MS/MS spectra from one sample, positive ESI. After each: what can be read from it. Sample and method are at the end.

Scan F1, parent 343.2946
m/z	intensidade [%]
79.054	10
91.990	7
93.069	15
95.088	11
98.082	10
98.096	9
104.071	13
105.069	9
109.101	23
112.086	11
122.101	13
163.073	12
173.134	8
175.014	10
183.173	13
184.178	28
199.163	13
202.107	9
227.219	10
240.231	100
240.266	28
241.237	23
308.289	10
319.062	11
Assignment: Composition C19H39N2O3+; not identified further. Retention 327 s.

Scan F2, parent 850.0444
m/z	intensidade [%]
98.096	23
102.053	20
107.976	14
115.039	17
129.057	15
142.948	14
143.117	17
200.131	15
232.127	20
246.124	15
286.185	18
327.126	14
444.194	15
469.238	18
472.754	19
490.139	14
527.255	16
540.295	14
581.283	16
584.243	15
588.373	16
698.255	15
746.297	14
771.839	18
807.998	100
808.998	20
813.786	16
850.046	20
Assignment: Precursor loses C3H6 to 807.998. By mass alone: 115.039 C5H7O3+, 98.096 C6H12N+. No confident formula. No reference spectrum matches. Retention 265 s.

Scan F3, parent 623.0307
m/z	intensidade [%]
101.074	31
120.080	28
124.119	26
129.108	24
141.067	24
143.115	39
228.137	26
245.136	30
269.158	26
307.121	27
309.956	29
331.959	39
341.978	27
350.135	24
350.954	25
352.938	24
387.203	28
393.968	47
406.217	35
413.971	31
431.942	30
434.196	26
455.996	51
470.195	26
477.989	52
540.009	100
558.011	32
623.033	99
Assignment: No confident formula. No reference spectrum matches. Retention 225 s.

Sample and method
Study organism: Homo sapiens
Instrument: maXis
Preparation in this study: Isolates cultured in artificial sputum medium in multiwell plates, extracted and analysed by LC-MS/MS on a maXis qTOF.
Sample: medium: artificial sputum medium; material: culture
Project: CF Strains ASM Media
